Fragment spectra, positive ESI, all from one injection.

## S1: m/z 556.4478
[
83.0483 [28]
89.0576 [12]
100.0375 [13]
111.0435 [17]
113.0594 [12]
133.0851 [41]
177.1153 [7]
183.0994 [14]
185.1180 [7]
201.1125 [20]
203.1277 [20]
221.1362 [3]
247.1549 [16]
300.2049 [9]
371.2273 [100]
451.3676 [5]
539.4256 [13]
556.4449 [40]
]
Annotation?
[M+NH4]+ of C28H58O9; probably Octaethylene glycol monododecyl ether, CCCCCCCCCCCCOCCOCCOCCOCCOCCOCCOCCOCCO or a near isomer. Confidence 0.72. tR 617 s.
Peak assignments: m/z 83.0483 C5H7O+ | m/z 111.0435 C6H7O2+ | m/z 113.0594 C6H9O2+ | m/z 133.0851 C6H13O3+ | m/z 185.1180 C10H17O3+ | m/z 201.1125 C10H17O4+ | m/z 203.1277 C10H19O4+ | m/z 247.1549 C12H23O5+ | m/z 371.2273 C16H35O9+ | m/z 556.4449 precursor
Possible structures for C28H58O9 [M+NH4]+ (probability): Octaethylene glycol monododecyl ether, CCCCCCCCCCCCOCCOCCOCCOCCOCCOCCOCCOCCO: 72% | something else: 28%

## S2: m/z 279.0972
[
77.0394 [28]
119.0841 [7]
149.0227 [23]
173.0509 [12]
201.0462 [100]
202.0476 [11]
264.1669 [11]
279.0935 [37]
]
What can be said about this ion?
Tentatively Triphenylphosphine oxide, O=P(c1ccccc1)(c1ccccc1)c1ccccc1 (C18H15OP, [M+H]+). Confidence 0.69. tR 606 s.
Peak assignments: m/z 201.0462 C12H10OP+ (loss of C6H6) | m/z 279.0935 precursor
Possible structures for C18H15OP [M+H]+ (probability): Triphenylphosphine oxide, O=P(c1ccccc1)(c1ccccc1)c1ccccc1: 69% | something else: 31%

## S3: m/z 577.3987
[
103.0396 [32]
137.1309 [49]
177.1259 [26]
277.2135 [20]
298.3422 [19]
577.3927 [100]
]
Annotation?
Tentative composition C28H58NaO10+. This ion alone may not settle the call. Confidence 0.57. tR 610 s.
Peak assignments: m/z 103.0396 C4H7O3+ | m/z 577.3927 precursor

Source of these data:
Mass spectrometer: 6560 Q-TOF LC/MS
Study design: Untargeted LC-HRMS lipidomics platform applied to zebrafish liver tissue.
Run type: pooled QC
Data set: Lipidomics of zebrafish liver tissues
